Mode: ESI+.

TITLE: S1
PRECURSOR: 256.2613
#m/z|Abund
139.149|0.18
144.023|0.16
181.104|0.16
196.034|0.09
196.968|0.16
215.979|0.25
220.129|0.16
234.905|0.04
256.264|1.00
Best ion formula, uncertain: C16H34NO+. A better scan would help confirm this. Eluted at 9.4 min.

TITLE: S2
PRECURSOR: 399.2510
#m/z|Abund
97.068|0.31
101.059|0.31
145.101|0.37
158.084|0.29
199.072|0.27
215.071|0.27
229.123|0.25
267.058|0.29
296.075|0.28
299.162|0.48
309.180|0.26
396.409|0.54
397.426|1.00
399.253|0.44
The ion is C18H40O7P+. A better scan would help confirm this. Eluted at 9.4 min.

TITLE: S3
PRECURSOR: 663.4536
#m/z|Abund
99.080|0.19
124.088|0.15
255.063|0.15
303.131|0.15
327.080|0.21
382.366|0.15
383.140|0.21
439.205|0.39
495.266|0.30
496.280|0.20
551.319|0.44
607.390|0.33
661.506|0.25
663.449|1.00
Best ion formula, uncertain: C42H64O4P+. Eluted at 9.5 min.

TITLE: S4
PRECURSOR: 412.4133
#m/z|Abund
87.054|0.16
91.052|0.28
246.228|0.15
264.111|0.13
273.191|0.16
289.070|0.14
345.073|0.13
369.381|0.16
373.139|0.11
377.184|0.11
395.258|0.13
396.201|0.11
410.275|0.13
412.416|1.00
Best ion formula, uncertain: C26H54NO2+. A better scan would help confirm this. Eluted at 9.6 min.

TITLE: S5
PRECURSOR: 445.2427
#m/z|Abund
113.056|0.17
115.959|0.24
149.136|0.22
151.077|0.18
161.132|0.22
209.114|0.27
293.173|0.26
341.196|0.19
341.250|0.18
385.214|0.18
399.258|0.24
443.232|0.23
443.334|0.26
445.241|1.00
By mass alone: 161.132 C12H17+. No formula scored well. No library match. Eluted at 9.6 min.

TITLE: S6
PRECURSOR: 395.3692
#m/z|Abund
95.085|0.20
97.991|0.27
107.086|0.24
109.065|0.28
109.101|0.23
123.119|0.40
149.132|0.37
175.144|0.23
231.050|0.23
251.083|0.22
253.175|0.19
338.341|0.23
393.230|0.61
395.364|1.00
Best ion formula, uncertain: C29H47+. A better scan would help confirm this. Some main peaks are unassigned, so the spectrum may be mixed. Eluted at 9.7 min.

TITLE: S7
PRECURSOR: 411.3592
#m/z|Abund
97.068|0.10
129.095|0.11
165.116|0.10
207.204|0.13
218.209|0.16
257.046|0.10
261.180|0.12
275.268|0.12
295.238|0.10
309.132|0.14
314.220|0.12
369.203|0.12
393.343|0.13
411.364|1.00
Best ion formula, uncertain: C29H47O+. A better scan would help confirm this. Eluted at 9.7 min.

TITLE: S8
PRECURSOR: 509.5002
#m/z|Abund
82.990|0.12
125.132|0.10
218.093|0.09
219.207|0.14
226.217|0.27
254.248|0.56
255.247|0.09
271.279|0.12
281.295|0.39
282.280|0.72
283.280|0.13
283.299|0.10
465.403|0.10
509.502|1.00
Best ion formula, uncertain: C32H65N2O2+. A better scan would help confirm this. Confidence 0.77. Eluted at 9.7 min.
Possible structures for C32H64N2O2 [M+H]+ (probability): N-[2-(tetradecanoylamino)ethyl]hexadecanamide, CCCCCCCCCCCCCCCC(=O)NCCNC(=O)CCCCCCCCCCCCC: 10%; none of these: 90%
Peak formulas, by exact mass: 509.502 = precursor; 282.280 = C18H36NO+; 281.295 = C18H37N2+; 254.248 = C16H32NO+; 226.217 = C14H28NO+; 219.207 = C11H27N2O2+; 125.132 = C9H17+

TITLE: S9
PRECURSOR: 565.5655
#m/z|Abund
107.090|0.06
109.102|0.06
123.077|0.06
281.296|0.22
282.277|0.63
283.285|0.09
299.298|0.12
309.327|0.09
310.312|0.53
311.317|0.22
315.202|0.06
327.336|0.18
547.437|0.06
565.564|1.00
Likely N-[2-(hexadecanoylamino)ethyl]octadecanamide, CCCCCCCCCCCCCCCCCC(=O)NCCNC(=O)CCCCCCCCCCCCCCC or a close isomer (C36H72N2O2, [M+H]+). Confidence 0.74. Eluted at 9.8 min.
Possible structures for C36H72N2O2 [M+H]+ (probability): N-[2-(hexadecanoylamino)ethyl]octadecanamide, CCCCCCCCCCCCCCCCCC(=O)NCCNC(=O)CCCCCCCCCCCCCCC: 74%; none of these: 26%
Peak formulas, by exact mass: 565.564 = precursor; 327.336 = C20H43N2O+; 310.312 = C20H40NO+; 309.327 = C20H41N2+; 282.277 = C18H36NO+; 281.296 = C18H37N2+; 109.102 = C8H13+

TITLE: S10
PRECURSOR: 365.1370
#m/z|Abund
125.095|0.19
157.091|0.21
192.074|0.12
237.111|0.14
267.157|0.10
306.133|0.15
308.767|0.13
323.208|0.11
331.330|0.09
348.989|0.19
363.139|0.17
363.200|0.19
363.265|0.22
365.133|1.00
Best ion formula, uncertain: C20H22NaO5+. Another ion of the same compound would help confirm this. Eluted at 9.8 min.

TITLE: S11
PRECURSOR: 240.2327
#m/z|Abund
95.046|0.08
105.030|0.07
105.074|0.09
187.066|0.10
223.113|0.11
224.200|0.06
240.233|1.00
Best ion formula, uncertain: C15H30NO+. A better scan would help confirm this. Eluted at 9.9 min.

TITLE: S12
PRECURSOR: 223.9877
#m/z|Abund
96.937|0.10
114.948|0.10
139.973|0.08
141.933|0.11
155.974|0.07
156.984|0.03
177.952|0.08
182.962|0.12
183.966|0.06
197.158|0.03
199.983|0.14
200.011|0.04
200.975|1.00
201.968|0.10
Reads as inorganic or metal-containing ion. Confidence 0.80. Eluted at 9.9 min.

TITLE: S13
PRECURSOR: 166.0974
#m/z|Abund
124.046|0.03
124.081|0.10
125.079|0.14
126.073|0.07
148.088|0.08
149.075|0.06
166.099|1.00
Best ion formula, uncertain: C8H12N3O+. A better scan would help confirm this. Eluted at 9.9 min.

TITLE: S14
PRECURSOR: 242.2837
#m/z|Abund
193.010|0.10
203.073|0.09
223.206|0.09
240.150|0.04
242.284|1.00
Best ion formula, uncertain: C16H36N+. Eluted at 9.9 min.

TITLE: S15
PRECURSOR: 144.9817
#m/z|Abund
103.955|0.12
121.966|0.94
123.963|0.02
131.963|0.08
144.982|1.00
Best ion formula, uncertain: C5H2N2NaS+. A better scan would help confirm this. Some main peaks are unassigned, so the spectrum may be mixed. Eluted at 9.9 min.

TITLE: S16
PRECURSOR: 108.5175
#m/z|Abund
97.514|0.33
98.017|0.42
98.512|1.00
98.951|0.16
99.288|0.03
Reads as inorganic or metal-containing ion. A better scan would help confirm this. Confidence 0.76. Eluted at 10.0 min.

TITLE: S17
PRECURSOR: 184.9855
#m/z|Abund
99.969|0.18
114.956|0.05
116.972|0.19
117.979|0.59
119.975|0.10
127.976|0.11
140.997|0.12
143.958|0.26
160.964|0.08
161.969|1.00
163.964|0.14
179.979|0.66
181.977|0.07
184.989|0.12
Reads as inorganic or metal-containing ion. Confidence 0.80. Eluted at 10.0 min.

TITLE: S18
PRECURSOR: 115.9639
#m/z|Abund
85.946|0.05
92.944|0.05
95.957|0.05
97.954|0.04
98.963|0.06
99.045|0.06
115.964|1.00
Reads as inorganic or metal-containing ion. A better scan would help confirm this. Confidence 0.77. Eluted at 10.0 min.

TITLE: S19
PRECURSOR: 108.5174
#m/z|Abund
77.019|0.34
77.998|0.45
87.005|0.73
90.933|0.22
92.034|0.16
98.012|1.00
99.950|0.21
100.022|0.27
Reads as inorganic or metal-containing ion. A better scan would help confirm this. Confidence 0.78. Eluted at 10.0 min.

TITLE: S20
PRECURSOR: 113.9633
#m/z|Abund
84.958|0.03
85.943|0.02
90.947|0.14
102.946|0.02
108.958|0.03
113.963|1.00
Likely iron adduct ion: FeC2H4NO+. A better scan would help confirm this. Confidence 0.94. Eluted at 10.0 min.

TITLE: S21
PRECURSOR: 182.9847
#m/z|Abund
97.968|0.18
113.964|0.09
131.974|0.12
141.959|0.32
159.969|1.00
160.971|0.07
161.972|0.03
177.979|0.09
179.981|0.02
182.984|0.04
Reads as inorganic or metal-containing ion. Confidence 0.80. Eluted at 10.0 min.

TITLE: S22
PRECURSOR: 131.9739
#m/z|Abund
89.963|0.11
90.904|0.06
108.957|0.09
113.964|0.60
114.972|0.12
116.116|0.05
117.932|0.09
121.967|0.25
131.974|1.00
Reads as inorganic or metal-containing ion. Confidence 0.80. Eluted at 10.0 min.

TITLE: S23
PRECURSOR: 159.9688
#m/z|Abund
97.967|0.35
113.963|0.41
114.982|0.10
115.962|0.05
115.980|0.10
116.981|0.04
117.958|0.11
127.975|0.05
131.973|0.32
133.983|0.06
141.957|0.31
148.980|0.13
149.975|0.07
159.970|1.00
Reads as inorganic or metal-containing ion. Confidence 0.80. Eluted at 10.0 min.

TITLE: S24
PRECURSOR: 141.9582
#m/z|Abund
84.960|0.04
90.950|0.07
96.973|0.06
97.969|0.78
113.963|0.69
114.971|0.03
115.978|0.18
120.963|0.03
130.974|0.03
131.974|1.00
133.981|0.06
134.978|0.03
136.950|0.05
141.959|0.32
Reads as inorganic or metal-containing ion. Confidence 0.80. Eluted at 10.0 min.

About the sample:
Acquired on: maXis
Run details: run type: blank
Project: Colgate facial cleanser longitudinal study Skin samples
